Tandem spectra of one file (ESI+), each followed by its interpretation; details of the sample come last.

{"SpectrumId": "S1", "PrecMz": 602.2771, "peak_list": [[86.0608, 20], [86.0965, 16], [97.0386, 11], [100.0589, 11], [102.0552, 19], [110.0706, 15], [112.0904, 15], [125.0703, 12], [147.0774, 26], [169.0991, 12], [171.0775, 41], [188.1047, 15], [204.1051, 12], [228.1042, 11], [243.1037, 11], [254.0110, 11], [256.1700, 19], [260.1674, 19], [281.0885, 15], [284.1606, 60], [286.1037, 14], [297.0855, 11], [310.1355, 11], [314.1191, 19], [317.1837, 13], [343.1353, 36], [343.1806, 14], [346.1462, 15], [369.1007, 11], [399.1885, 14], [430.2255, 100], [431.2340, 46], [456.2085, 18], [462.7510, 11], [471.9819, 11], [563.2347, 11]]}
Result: Ion C24H40N7O11+, likely [M+H]+ of C24H39N7O11; structure open. This scan alone may not settle the call. Estimated probability 0.87. Retention 92 s.
Peak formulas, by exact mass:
  86.0608 C4H8NO+
  86.0965 C5H12N+
  102.0552 C4H8NO2+
  110.0706 C5H8N3+
  125.0703 C6H9N2O+
  147.0774 C5H11N2O3+
  256.1700 C17H22NO+
  281.0885 C11H13N4O5+
  369.1007 C9H17N6O10+
  399.1885 C17H27N4O7+
  430.2255 C13H32N7O9+ (loss of C11H8O2)
  431.2340 C15H35N4O10+ (loss of C9H5N3O)
  456.2085 C19H30N5O8+ (loss of C5H10N2O3)

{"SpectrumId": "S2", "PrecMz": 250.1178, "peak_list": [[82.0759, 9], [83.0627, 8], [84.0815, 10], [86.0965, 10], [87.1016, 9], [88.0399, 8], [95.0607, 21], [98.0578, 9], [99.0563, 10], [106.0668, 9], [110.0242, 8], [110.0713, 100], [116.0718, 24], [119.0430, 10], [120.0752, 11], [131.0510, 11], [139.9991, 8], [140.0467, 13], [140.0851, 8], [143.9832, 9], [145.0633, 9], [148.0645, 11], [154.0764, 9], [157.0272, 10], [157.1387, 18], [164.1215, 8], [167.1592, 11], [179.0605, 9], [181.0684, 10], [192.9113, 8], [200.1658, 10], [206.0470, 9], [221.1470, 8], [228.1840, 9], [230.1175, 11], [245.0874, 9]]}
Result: Ion C10H17N3NaO3+, likely [M+Na]+ of C10H17N3O3; structure open. This ion alone may not settle the call. Estimated probability 0.74. Retention 95 s.
Peak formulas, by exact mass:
  84.0815 C5H10N+ (loss of C5H7N2NaO3)
  86.0965 C5H12N+ (loss of C5H5N2NaO3)
  88.0399 C3H6NO2+ (loss of C7H11N2NaO)
  95.0607 C5H7N2+ (loss of C5H10NNaO3)
  98.0578 C3H9NNaO+ (loss of C7H8N2O2)
  110.0242 C5H4NO2+ (loss of C5H13N2NaO)
  110.0713 C5H8N3+ (loss of C5H9NaO3)

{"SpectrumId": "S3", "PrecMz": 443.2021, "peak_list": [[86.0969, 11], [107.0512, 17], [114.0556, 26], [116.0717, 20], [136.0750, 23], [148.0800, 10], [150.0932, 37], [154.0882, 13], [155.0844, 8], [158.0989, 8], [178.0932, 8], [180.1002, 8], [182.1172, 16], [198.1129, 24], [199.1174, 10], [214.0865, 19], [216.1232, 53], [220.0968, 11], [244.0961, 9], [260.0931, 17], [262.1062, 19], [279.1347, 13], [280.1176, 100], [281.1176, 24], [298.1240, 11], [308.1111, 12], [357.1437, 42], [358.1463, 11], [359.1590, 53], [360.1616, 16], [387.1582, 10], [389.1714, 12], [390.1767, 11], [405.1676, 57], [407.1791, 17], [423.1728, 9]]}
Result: Best ion formula, uncertain: C20H31N2O9+. Estimated probability 0.72. Retention 91 s.
Peak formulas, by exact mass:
  86.0969 C5H12N+
  114.0556 C5H8NO2+
  136.0750 C8H10NO+
  182.1172 C10H16NO2+
  198.1129 C10H16NO3+
  214.0865 C13H12NO2+
  216.1232 C10H18NO4+
  220.0968 C12H14NO3+
  262.1062 C14H16NO4+ (loss of C6H15NO5)
  279.1347 C14H19N2O4+ (loss of C6H12O5)
  280.1176 C14H18NO5+ (loss of C6H13NO4)
  281.1176 C18H17O3+ (loss of C2H14N2O6)
  308.1111 C15H18NO6+ (loss of C5H13NO3)
  357.1437 C19H21N2O5+ (loss of CH10O4)
  359.1590 C19H23N2O5+ (loss of CH8O4)
  389.1714 C20H25N2O6+ (loss of 3 H2O)
  390.1767 C17H28NO9+ (loss of C3H3N)
  407.1791 C20H27N2O7+ (loss of 2 H2O)
Candidates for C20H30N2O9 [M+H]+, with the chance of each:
  0.06 CC(C)C(NC(=O)C(Cc1ccc(O)cc1)NCC(=O)C(O)C(O)C(O)CO)C(=O)O (in silico)
  0.05 CC(C)C(NC(=O)C(Cc1ccc(O)cc1)NCC1(O)OC(CO)C(O)C1O)C(=O)O (in silico)
  0.89 not listed

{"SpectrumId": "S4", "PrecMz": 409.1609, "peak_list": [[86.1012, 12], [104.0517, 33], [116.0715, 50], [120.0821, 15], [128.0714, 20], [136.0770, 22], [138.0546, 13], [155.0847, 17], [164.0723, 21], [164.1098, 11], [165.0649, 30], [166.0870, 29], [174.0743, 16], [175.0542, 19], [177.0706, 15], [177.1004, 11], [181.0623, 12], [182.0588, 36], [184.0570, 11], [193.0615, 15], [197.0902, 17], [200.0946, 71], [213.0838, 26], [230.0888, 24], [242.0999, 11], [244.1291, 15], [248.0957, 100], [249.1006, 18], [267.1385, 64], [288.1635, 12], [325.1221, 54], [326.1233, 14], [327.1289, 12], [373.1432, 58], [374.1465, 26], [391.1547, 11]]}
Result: Fragments with one fitting formula: 166.0870 C9H12NO2+, 155.0847 C12H11+, 128.0714 C6H10NO2+, 116.0715 C5H10NO2+. Formula: undetermined. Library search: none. Retention 94 s.

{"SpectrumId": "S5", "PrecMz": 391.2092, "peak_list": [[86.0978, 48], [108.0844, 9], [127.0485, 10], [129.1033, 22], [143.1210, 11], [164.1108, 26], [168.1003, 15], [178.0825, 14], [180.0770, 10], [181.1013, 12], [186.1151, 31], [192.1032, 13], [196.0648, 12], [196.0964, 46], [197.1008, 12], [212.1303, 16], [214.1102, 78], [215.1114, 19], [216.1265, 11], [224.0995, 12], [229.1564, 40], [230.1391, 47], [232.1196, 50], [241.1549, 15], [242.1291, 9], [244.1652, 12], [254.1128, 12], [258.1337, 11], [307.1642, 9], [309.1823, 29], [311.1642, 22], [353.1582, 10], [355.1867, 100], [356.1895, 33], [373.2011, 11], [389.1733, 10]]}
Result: Ion C17H31N2O8+, likely [M+H]+ of C17H30N2O8; structure open. This scan alone may not settle the call. Estimated probability 0.76. Retention 101 s.
Peak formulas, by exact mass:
  181.1013 C14H13+
  186.1151 C12H14N2+•
  196.0964 C10H14NO3+ (loss of C7H17NO5)
  212.1303 C14H16N2+•
  214.1102 C13H14N2O+•
  230.1391 C11H20NO4+ (loss of C6H11NO4)
  241.1549 C12H21N2O3+ (loss of C5H10O5)
  258.1337 C12H20NO5+ (loss of C5H11NO3)
  307.1642 C16H23N2O4+ (loss of CH8O4)
  309.1823 C16H25N2O4+ (loss of CH6O4)
  355.1867 C17H27N2O6+ (loss of 2 H2O)

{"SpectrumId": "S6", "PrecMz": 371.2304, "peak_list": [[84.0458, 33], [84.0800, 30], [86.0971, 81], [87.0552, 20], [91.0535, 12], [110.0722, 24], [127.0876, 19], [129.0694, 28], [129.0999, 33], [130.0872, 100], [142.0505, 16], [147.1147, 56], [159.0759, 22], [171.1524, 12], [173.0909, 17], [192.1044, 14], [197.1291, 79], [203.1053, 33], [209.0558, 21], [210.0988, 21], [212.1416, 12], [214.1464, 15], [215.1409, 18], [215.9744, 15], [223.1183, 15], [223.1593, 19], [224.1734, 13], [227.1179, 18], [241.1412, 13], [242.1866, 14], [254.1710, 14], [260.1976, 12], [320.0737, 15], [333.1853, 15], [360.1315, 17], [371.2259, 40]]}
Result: Composition C17H31N4O5+; not identified further. This scan alone may not settle the call. Estimated probability 0.94. Retention 91 s.
Peak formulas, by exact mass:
  84.0800 C5H10N+
  86.0971 C5H12N+
  87.0552 C3H7N2O+
  91.0535 C7H7+
  129.0694 C10H9+
  130.0872 C6H12NO2+
  142.0505 C6H8NO3+
  159.0759 C6H11N2O3+
  197.1291 C10H17N2O2+ (loss of C7H14N2O3)
  203.1053 C11H13N3O+•
  210.0988 C10H14N2O3+•
  214.1464 C14H18N2+•
  223.1183 C10H15N4O2+ (loss of C7H16O3)
  227.1179 C14H15N2O+ (loss of C3H16N2O4)
  241.1412 C11H19N3O3+•
  242.1866 C12H24N3O2+ (loss of C5H7NO3)
  254.1710 C9H24N3O5+ (loss of C8H7N)
  260.1976 C12H26N3O3+ (loss of C5H5NO2)
  371.2259 C17H31N4O5+ precursor

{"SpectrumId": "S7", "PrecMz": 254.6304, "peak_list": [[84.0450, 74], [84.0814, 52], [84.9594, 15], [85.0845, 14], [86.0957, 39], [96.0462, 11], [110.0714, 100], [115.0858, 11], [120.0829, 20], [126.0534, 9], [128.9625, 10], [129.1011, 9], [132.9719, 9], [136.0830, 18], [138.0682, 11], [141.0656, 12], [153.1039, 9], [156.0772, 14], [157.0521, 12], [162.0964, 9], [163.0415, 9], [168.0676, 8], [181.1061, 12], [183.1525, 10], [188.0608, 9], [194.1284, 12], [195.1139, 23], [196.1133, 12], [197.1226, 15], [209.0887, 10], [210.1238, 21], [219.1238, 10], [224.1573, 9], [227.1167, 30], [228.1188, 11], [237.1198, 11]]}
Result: Formula: undetermined. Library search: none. Retention 88 s.

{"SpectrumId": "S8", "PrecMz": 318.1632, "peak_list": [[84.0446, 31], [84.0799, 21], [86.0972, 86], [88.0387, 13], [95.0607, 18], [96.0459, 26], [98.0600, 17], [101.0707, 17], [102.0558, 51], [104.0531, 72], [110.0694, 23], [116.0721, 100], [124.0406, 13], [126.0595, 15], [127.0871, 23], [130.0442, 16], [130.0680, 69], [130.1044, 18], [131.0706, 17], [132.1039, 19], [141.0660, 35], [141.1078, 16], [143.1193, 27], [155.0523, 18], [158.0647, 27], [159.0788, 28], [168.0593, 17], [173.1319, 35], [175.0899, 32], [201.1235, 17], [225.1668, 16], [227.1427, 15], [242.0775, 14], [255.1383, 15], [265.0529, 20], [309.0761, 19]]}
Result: Fragments with one fitting formula: 173.1319 C13H17+, 127.0871 C6H11N2O+, 102.0558 C4H8NO2+, 101.0707 C4H9N2O+, 95.0607 C5H7N2+, 88.0387 C3H6NO2+, 86.0972 C5H12N+, 84.0799 C5H10N+, 84.0446 C4H6NO+. Commonly read as 86.0972 (leucine or isoleucine immonium), 84.0799 (lysine or pipecolate immonium), 84.0446 (glutamate or glutamine fragment), though other structures fit. Formula: undetermined. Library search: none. Retention 91 s.

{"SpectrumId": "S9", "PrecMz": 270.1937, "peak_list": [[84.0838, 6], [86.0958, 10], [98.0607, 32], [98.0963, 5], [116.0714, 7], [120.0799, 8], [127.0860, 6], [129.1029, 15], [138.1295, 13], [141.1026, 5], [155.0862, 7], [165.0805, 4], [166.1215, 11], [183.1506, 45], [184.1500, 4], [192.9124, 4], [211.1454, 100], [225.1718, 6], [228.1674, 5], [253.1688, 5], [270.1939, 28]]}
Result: Best ion formula, uncertain: C12H24N5O2+. This scan alone may not settle the call. Retention 99 s.

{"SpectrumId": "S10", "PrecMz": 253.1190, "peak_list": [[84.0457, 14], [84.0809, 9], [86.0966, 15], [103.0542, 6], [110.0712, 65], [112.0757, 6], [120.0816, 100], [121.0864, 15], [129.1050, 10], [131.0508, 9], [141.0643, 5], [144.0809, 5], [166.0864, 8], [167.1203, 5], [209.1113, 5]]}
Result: Ion C12H17N2O4+, likely [M+H]+ of C12H16N2O4; structure open. Estimated probability 0.79. Retention 98 s.
Peak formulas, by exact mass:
  84.0809 C5H10N+ (loss of C7H7NO4)
  86.0966 C5H12N+ (loss of C7H5NO4)
  103.0542 C8H7+ (loss of C4H10N2O4)
  120.0816 C8H10N+ (loss of C4H7NO4)
  144.0809 C10H10N+ (loss of C2H7NO4)
  166.0864 C9H12NO2+ (loss of C3H5NO2)

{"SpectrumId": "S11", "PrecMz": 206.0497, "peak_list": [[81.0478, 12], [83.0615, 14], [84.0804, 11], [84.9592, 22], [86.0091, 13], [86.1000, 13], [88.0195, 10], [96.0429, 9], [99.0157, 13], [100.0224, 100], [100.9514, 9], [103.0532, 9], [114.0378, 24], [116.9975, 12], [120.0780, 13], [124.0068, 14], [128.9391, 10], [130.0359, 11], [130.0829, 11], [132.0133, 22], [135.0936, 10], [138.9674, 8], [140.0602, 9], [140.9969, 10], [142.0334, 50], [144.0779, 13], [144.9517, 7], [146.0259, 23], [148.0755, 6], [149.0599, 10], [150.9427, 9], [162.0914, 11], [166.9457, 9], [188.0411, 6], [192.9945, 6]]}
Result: Losses from the precursor: CH2O2 + H2O to 142.0334. Fragments with one fitting formula: 84.0804 C5H10N+. Formula: undetermined. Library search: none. Retention 101 s.

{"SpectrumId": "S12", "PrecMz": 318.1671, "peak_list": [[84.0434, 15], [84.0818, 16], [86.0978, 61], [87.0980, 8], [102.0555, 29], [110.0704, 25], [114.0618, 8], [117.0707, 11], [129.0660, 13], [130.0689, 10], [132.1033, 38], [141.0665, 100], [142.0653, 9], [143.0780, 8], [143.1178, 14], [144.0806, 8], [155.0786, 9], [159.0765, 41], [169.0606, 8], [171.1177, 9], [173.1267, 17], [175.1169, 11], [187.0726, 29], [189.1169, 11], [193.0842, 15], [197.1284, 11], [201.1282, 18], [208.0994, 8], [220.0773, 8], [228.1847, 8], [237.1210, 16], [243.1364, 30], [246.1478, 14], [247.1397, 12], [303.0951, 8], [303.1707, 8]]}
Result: Composition C13H24N3O6+; not identified further. This scan alone may not settle the call. Retention 105 s.

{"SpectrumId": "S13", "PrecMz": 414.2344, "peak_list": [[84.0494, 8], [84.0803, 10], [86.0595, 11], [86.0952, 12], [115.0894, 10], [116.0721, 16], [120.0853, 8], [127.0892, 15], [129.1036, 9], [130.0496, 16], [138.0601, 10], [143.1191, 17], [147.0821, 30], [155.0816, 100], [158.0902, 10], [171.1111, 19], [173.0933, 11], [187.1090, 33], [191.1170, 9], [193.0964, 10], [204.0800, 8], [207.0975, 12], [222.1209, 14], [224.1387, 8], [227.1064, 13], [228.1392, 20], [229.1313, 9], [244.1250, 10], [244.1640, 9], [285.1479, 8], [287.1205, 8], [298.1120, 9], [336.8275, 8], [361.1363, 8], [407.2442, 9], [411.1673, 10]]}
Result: Best ion formula, uncertain: C18H32N5O6+. Estimated probability 0.61. Retention 102 s.
Peak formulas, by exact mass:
  84.0803 C5H10N+
  86.0595 C4H8NO+
  130.0496 C5H8NO3+
  155.0816 C7H11N2O2+
  191.1170 C11H15N2O+
  193.0964 C10H13N2O2+
  204.0800 C15H10N+
  207.0975 C7H15N2O5+
  224.1387 C11H18N3O2+ (loss of C7H14N2O4)
  227.1064 C15H15O2+ (loss of C3H17N5O4)
  228.1392 C15H18NO+ (loss of C3H14N4O5)
  244.1250 C5H18N5O6+ (loss of C13H14)

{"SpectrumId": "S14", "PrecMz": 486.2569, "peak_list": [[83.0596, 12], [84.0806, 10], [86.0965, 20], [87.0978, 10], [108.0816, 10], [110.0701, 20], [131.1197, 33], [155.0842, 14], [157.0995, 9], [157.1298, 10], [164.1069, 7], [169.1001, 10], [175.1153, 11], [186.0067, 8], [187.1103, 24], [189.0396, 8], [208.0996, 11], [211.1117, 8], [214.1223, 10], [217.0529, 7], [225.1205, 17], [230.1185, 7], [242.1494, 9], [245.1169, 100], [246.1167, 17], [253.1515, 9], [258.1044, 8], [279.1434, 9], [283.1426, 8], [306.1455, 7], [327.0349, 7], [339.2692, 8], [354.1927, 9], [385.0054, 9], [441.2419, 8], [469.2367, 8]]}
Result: Best ion formula, uncertain: C21H36N5O8+. This scan alone may not settle the call. Estimated probability 0.73. Retention 97 s.
Peak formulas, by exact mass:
  83.0596 C4H7N2+
  84.0806 C5H10N+
  86.0965 C5H12N+
  108.0816 C7H10N+
  164.1069 C10H14NO+
  187.1103 C11H13N3+•
  208.0996 C14H12N2+•
  211.1117 C15H15O+
  214.1223 C14H16NO+
  230.1185 C14H16NO2+
  242.1494 C11H20N3O3+
  245.1169 C15H17O3+
  253.1515 C8H21N4O5+
  258.1044 C5H16N5O7+
  279.1434 C12H23O7+
  306.1455 C15H20N3O4+ (loss of C6H16N2O4)

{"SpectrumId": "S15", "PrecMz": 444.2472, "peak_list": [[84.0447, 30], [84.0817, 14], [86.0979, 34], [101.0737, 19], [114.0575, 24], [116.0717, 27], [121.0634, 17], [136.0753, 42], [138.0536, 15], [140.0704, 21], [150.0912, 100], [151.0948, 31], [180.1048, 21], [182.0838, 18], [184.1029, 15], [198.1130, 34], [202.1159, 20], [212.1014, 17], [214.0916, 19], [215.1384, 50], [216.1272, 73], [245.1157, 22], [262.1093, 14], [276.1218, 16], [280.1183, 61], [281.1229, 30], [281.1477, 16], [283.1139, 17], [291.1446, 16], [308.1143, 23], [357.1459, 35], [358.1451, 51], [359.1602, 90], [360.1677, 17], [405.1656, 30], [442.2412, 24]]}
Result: Fragments with one fitting formula: 84.0817 C5H10N+, 84.0447 C4H6NO+. Commonly read as 84.0447 (glutamate or glutamine fragment), though other structures fit. Formula: undetermined. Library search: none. Retention 94 s.

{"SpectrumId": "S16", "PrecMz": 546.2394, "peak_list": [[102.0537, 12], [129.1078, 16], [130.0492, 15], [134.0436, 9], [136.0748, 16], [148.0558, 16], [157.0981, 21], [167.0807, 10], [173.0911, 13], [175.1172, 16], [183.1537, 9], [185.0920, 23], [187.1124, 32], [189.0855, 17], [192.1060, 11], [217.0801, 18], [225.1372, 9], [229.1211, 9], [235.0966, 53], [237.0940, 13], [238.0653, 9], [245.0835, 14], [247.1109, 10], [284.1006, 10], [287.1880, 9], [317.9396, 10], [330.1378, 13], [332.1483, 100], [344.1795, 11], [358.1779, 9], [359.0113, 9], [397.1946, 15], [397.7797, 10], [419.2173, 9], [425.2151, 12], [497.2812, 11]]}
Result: Best ion formula, uncertain: C22H36N5O11+. This scan alone may not settle the call. Estimated probability 0.78. Retention 99 s.
Peak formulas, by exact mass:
  130.0492 C5H8NO3+
  136.0748 C8H10NO+
  167.0807 C8H11N2O2+
  173.0911 C7H13N2O3+
  185.0920 C8H13N2O3+
  187.1124 C13H15O+
  217.0801 C6H11N5O4+•
  247.1109 C18H15O+
  332.1483 C18H22NO5+

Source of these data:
Species: Prevotella timonensis
Mass spectrometer: maXis
Method: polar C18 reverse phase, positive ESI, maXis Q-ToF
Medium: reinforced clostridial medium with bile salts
Time: 72 h anaerobic incubation
Extract: methanol
Strain: Prevotella timonensis CRIS 5C_B1
Material: bacterial culture
Project: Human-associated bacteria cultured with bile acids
